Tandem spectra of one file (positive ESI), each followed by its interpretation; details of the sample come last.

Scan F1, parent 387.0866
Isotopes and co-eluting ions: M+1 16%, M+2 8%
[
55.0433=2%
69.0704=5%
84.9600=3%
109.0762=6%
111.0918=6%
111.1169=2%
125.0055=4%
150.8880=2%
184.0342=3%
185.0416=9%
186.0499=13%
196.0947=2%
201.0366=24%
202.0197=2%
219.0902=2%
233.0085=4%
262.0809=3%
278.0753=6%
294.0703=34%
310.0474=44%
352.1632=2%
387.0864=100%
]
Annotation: Best ion formula, uncertain: C24H19OS2+. Eluted at 4.1 min. Energy setting: 35.

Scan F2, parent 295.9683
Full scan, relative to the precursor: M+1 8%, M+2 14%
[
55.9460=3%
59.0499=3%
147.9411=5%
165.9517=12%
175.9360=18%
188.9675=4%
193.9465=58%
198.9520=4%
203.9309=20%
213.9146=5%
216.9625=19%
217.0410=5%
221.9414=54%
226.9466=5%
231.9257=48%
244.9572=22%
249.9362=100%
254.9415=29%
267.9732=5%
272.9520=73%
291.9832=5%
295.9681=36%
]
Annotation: Likely inorganic or metal-containing ion. Eluted at 4.1 min. Energy setting: 35.

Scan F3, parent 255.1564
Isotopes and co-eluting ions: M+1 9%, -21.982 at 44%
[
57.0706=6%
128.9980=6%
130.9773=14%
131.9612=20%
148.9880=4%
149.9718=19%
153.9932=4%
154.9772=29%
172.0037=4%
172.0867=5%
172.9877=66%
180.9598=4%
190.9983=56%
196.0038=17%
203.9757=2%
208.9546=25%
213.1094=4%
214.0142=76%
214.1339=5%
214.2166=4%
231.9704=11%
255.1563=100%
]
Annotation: Composition C12H24NaO4+; not identified further. This ion alone may not settle the call. Some main peaks are unassigned, so the spectrum may be mixed. Eluted at 4.2 min. Energy setting: 35.

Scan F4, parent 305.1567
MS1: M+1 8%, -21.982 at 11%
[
55.0549=2% "C4H7+"
57.0705=4% "C4H9+"
58.0658=3%
69.0705=19% "C5H9+"
70.0738=2%
71.0861=4% "C5H11+"
80.9483=3%
85.1016=3% "C6H13+"
89.0601=11% "C4H9O2+"
90.9770=2%
91.0546=9% "C7H7+"
92.0265=6% "C6H4O+•"
104.9923=2%
111.1171=20% "C8H15+ (loss of C4H11NaO7)"
112.1203=3%
147.1012=3% "C7H15O3+ (loss of C5H11NaO4)"
181.9380=3%
199.1692=3%
212.2367=3%
222.9647=3%
264.2321=2%
305.1565=100% "C12H26NaO7+ precursor"
]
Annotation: [M+Na]+ of C12H26O7; best candidate, uncertain: Hexaethylene glycol, OCCOCCOCCOCCOCCOCCO. The call may need more than this one scan. Eluted at 4.3 min. Energy setting: 35.
Ranked candidates for C12H26O7 [M+Na]+: 0.68 Hexaethylene glycol, OCCOCCOCCOCCOCCOCCO; 0.32 other

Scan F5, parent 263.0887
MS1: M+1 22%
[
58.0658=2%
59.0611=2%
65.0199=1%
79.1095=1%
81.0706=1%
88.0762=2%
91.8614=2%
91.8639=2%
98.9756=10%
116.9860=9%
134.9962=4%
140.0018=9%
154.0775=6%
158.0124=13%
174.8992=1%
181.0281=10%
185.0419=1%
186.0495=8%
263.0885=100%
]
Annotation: Best ion formula, uncertain: C18H15S+. Eluted at 4.3 min. Energy setting: 35.

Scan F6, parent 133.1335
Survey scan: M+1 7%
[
72.0814=100% "C4H10N+ (loss of C2H7NO)"
133.1335=5% "C6H17N2O+ precursor"
]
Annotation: C6H17N2O+; most likely C6H16N2O as [M+H]+. No structure assigned. Eluted at 4.3 min. Energy setting: 35.
Ranked candidates for C6H16N2O [M+H]+: 0.06 2-(dimethylamino)-N,N-dimethylethanamine oxide, CN(C)CC[N+](C)(C)[O-] (in silico); 0.05 2-[2-(dimethylamino)ethoxy]ethanamine, CN(C)CCOCCN; 0.89 other

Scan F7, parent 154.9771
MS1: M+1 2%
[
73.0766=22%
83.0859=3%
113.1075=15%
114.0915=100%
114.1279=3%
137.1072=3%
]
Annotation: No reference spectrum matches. No confident formula. Eluted at 4.4 min. Energy setting: 35.

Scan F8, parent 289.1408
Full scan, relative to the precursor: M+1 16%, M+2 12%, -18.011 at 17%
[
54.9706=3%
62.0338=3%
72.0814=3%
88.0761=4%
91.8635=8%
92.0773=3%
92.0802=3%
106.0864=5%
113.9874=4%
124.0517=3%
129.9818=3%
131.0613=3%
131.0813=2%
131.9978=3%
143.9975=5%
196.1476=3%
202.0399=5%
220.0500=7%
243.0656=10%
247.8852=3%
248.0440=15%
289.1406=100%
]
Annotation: Composition C12H26KO5+; not identified further. This ion alone may not settle the call. Eluted at 4.4 min. Energy setting: 35.

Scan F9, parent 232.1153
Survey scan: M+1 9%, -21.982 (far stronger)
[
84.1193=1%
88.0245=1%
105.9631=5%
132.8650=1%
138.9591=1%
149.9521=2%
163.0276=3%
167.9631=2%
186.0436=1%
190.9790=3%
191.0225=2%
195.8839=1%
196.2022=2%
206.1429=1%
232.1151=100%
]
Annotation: Composition C8H19NNaO5+; not identified further. This ion alone may not settle the call. Eluted at 4.4 min. Energy setting: 35.

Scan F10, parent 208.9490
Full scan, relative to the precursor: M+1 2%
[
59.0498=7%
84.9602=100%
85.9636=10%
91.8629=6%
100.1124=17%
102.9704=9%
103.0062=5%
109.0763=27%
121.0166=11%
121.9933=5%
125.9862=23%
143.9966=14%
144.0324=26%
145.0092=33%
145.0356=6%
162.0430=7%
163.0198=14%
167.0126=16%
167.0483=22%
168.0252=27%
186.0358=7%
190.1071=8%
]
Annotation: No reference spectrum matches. No confident formula. Eluted at 4.4 min. Energy setting: 35.

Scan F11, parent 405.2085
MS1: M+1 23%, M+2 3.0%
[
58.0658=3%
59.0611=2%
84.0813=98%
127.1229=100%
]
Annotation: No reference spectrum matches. Candidate ion formulas, none certain: C15H29N6O7+, score 0.30; C26H30ClN2+, score 0.17. Low-mass fragments fit 127.1229 C7H15N2+, 84.0813 C5H10N+. Possible markers: 84.0813 (lysine or pipecolate immonium). Eluted at 4.4 min. Energy setting: 35.

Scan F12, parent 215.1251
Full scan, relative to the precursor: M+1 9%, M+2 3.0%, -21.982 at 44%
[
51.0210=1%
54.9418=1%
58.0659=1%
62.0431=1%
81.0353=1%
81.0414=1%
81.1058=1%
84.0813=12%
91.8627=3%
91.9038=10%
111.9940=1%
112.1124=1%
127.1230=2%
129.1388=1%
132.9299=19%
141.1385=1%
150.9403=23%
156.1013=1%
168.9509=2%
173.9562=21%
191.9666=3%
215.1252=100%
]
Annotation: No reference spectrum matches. No confident formula. Low-mass fragments fit 141.1385 C8H17N2+, 112.1124 C7H14N+. Eluted at 4.5 min. Energy setting: 35.

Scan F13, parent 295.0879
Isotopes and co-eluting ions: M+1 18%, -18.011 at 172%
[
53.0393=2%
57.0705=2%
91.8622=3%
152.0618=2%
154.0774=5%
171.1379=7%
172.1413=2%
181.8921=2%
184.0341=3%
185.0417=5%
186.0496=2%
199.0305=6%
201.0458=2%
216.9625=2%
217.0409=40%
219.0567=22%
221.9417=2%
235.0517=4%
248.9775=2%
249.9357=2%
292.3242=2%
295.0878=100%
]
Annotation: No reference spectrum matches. No confident formula. Neutral losses: C6H6 to 217.0409. Eluted at 4.5 min. Energy setting: 35.

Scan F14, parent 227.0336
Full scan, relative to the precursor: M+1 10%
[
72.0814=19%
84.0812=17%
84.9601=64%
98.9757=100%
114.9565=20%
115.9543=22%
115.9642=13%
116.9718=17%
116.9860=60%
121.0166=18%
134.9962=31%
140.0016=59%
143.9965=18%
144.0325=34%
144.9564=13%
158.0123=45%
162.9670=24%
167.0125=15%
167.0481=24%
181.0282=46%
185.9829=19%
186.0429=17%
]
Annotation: Reads as calcium adduct ion (CaC7H11N2O4+). A better scan would help confirm this. Eluted at 4.5 min. Energy setting: 35.

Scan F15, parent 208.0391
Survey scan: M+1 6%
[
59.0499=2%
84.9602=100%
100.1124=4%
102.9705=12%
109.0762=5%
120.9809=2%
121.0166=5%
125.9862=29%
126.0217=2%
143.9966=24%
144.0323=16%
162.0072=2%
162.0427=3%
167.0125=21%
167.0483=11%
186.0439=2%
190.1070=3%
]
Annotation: Reads as calcium adduct ion (CaC7H10N3O2+). Eluted at 4.5 min. Energy setting: 35.

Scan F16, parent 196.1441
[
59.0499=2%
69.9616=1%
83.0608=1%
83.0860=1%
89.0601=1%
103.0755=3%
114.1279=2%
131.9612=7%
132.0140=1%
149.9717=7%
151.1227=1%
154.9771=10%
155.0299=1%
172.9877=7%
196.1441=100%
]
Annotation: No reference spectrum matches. No confident formula. Low-mass fragments fit 114.1279 C7H16N+, 83.0608 C4H7N2+. The spectrum may be mixed. Eluted at 4.5 min. Energy setting: 35.

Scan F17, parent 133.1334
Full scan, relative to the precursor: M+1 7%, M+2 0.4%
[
72.0814=100% "C4H10N+ (loss of C2H7NO)"
133.1334=5% "C6H17N2O+ precursor"
]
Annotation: C6H17N2O+; most likely C6H16N2O as [M+H]+. No structure assigned. Class: Organonitrogen compounds. Eluted at 4.5 min. Energy setting: 35.
Ranked candidates for C6H16N2O [M+H]+: 0.06 2-(dimethylamino)-N,N-dimethylethanamine oxide, CN(C)CC[N+](C)(C)[O-] (in silico); 0.05 2-[2-(dimethylamino)ethoxy]ethanamine, CN(C)CCOCCN; 0.89 other

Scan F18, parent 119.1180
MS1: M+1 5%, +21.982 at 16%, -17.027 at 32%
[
58.0659=100% "C3H8N+ (loss of C2H7NO)"
119.1180=12% "C5H15N2O+ precursor"
]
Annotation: Best ion formula, uncertain: C5H15N2O+. Eluted at 4.6 min. Energy setting: 35.

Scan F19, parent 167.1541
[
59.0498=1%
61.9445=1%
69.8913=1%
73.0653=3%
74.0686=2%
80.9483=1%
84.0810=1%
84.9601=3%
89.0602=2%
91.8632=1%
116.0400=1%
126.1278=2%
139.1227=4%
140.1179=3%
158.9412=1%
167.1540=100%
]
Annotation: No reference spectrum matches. No confident formula. Neutral losses: C2H4 to 139.1227. Low-mass fragments fit 126.1278 C8H16N+, 84.0810 C5H10N+. Possible markers: 84.0810 (lysine or pipecolate immonium). The spectrum may be mixed. Eluted at 4.6 min. Energy setting: 35.

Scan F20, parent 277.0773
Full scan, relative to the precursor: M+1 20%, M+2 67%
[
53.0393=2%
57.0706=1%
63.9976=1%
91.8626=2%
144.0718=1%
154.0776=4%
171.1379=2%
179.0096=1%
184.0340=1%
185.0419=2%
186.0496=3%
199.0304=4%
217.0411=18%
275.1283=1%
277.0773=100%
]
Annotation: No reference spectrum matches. Candidate ion formulas, none certain: C14H11F2N2O2+, score 0.13. Neutral losses: C6H6 to 199.0304. Eluted at 4.6 min. Energy setting: 35.

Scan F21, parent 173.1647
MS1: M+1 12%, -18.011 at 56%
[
72.0814=100% "C4H10N+ (loss of C5H11NO)"
90.9772=5%
91.8633=3%
100.1124=4% "C6H14N+ (loss of C3H7NO)"
150.9751=2%
]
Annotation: C9H21N2O+; most likely C9H20N2O as [M+H]+. No structure assigned. Eluted at 4.6 min. Energy setting: 35.
Ranked candidates for C9H20N2O [M+H]+: 0.20 CC(=O)CC(C)NCCCCN; 0.80 other

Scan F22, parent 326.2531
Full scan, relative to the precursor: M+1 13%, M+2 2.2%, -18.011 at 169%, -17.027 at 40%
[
57.0342=8% "C3H5O+"
59.0499=100% "C3H7O+"
99.0805=2%
100.0760=4%
101.0965=2%
115.0756=3%
117.0912=40% "C6H13O2+"
175.1326=14% "C9H19O3+ (loss of C6H17NO3)"
193.1434=2%
206.8893=3%
224.8994=8%
233.1743=4%
247.9155=2%
252.8944=4%
262.8785=5%
280.8893=11%
281.0995=8%
285.8947=4%
303.9052=4%
309.2265=40%
]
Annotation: Likely PPG (5), CC(O)COC(C)COC(C)COC(C)COC(C)CO or a close isomer (C15H32O6, [M+NH4]+). Class: Organooxygen compounds. Eluted at 4.7 min. Energy setting: 35.
Ranked candidates for C15H32O6 [M+NH4]+: 0.34 PPG (5), CC(O)COC(C)COC(C)COC(C)COC(C)CO; 0.09 OCCCOCCCOCCCOCCCOCCCO; 0.03 CC(O)COCC(C)OC(C)COCC(C)OC(C)CO; 0.54 other

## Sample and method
MS platform: Thermo Q Exactive Orbitrap
Run type: blank
Title: Metabolomic analysis of Axon Regeneration in Xenopus laevis Retina
